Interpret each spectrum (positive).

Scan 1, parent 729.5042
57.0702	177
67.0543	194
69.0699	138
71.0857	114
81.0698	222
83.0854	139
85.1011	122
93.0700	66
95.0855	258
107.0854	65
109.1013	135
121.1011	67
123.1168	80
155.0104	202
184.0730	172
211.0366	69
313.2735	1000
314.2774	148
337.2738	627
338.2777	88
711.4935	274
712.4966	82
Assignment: Losses from the precursor: H2O to 711.4935. By mass alone: 123.1168 C9H15+, 121.1011 C9H13+, 109.1013 C8H13+, 107.0854 C8H11+, 95.0855 C7H11+, 93.0700 C7H9+, 85.1011 C6H13+, 83.0854 C6H11+, 81.0698 C6H9+, 71.0857 C5H11+, 69.0699 C5H9+, 67.0543 C5H7+, 57.0702 C4H9+. No formula scored well. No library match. Observed at 7.7 min.

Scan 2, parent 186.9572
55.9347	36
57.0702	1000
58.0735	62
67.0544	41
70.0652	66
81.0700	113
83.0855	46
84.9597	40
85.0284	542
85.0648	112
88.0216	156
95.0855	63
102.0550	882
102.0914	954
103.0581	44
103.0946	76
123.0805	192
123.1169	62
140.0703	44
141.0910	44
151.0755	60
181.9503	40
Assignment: No formula scored well. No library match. Observed at 3.1 min.

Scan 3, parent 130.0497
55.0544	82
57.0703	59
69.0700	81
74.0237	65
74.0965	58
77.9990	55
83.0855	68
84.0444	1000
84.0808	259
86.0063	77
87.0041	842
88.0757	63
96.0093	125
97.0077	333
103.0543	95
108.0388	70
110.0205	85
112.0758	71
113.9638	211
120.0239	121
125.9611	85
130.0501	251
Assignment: The ion is C5H8NO3+. Observed at 3.0 min.

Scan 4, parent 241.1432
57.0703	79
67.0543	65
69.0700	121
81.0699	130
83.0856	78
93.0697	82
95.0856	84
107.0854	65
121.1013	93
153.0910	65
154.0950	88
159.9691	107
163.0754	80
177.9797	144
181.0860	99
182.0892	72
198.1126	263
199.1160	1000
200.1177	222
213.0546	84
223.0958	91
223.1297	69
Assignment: The ion is C13H21O4+. Another ion of the same compound would help confirm this. Some main peaks are unassigned, so the spectrum may be mixed. Observed at 0.9 min.

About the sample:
MS platform: Q Exactive
Sample: extract: ethyl acetate; run type: standard; method: C18 reverse phase, positive ESI, Q Exactive; material: altertoxin II
Title: Chemical and Genetic Fungal Diversity
